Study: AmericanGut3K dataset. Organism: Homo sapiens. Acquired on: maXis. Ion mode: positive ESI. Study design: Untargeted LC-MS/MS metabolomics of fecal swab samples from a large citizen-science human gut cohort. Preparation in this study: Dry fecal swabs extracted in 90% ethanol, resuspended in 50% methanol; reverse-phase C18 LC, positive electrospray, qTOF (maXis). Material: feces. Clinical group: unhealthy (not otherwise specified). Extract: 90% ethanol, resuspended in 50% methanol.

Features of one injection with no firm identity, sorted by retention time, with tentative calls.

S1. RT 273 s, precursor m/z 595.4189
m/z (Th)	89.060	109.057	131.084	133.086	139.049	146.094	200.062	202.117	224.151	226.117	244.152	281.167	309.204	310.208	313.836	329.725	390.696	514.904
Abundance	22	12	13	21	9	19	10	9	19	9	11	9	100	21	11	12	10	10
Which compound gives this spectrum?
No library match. No confident formula. Small ions: 139.049 C6H7N2O2+, 89.060 C4H9O2+. Commonly read as 89.060 (polyethylene glycol unit), though other structures fit.

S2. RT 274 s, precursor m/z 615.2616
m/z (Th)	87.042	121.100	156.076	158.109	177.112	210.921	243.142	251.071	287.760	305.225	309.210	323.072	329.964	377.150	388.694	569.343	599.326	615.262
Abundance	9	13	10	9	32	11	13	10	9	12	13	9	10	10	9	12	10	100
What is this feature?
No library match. No confident formula. Small ions: 156.076 C6H10N3O2+.

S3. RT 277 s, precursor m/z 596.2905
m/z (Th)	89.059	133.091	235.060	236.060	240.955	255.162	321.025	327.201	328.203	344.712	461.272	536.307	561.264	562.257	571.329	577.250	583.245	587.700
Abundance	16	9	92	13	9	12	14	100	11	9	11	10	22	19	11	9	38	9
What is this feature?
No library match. No confident formula. Small ions: 89.059 C4H9O2+. Commonly read as 89.059 (polyethylene glycol unit), though other structures fit.

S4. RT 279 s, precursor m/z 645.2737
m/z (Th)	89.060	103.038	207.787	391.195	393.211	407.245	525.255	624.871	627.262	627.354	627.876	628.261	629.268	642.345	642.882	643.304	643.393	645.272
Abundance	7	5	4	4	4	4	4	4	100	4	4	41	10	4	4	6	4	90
assignment	C4H9O2+	C4H7O3+	-	-	-	-	-	-	C28H44NaO14+ loss of H2O	-	-	-	-	-	-	-	-	C28H46NaO15+ (precursor)
What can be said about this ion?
Ion formula probably C28H46NaO15+. (p = 0.58)

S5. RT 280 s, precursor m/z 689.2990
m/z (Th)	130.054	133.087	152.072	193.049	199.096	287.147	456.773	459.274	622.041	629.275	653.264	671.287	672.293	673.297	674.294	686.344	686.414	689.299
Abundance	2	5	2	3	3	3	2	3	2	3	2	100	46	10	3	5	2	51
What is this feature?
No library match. Ranked ion formulas (unconfirmed): C39H46ClN2O7+ (64% of fragment height). Losses from the precursor: H2O to 671.287.

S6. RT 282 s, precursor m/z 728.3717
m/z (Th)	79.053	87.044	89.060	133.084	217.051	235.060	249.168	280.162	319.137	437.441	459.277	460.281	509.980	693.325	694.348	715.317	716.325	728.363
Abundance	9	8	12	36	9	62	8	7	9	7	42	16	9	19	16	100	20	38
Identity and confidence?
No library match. No confident formula. Small ions: 89.060 C4H9O2+, 87.044 C4H7O2+, 79.053 C6H7+.

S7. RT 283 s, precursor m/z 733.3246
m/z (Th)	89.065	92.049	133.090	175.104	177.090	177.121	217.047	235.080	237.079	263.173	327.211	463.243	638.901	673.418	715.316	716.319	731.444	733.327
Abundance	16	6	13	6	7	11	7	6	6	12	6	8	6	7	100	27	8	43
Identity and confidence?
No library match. No confident formula. Losses from the precursor: H2O to 715.316. Small ions: 92.049 C6H6N+.

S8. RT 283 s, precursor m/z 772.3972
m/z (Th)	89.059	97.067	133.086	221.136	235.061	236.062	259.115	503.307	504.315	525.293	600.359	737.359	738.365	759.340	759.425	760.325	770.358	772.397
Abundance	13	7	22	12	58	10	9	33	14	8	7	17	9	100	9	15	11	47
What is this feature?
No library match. No confident formula. Losses from the precursor: H2O + NH3 to 737.359. Small ions: 89.059 C4H9O2+.

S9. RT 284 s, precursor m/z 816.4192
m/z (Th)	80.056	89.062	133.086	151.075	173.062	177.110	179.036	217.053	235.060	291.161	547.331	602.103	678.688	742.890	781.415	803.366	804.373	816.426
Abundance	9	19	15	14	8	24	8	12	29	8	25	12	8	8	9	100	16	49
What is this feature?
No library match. No confident formula.

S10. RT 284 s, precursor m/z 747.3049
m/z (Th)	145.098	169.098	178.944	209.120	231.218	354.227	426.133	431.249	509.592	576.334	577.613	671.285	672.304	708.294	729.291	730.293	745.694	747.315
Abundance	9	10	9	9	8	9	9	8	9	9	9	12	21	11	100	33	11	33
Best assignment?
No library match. No confident formula. Losses from the precursor: H2O to 729.291.

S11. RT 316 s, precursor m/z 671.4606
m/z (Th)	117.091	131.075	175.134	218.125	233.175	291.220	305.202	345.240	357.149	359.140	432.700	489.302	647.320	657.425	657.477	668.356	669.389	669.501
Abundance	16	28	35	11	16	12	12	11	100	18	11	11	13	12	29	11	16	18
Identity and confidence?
Ion formula probably C33H67O13+. Another ion of the same compound would help confirm this.

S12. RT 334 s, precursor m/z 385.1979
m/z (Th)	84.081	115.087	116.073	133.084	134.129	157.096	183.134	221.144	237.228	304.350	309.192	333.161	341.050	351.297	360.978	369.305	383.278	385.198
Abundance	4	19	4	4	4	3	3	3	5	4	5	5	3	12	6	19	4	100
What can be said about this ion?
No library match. No confident formula. Small ions: 134.129 C5H16N3O+, 115.087 C5H11N2O+, 84.081 C5H10N+. Commonly read as 84.081 (lysine or pipecolate immonium), though other structures fit.

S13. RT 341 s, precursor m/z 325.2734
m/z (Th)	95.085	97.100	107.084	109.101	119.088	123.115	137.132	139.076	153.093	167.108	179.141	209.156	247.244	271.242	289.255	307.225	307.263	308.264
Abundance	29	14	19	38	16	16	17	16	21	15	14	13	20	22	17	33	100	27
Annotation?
The ion is C20H37O3+.

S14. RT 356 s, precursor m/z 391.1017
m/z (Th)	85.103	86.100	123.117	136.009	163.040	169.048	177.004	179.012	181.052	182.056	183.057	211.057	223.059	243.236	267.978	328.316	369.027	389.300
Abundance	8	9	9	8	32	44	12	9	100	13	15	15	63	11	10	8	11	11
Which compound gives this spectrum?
Ion formula probably C19H19O9+.

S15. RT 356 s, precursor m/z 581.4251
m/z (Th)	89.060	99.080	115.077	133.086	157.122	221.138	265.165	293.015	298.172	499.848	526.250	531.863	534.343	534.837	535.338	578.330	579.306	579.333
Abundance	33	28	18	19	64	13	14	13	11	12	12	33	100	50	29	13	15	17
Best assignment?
Ion formula probably C30H61O10+. Much of the strong signal is not assigned to this ion.
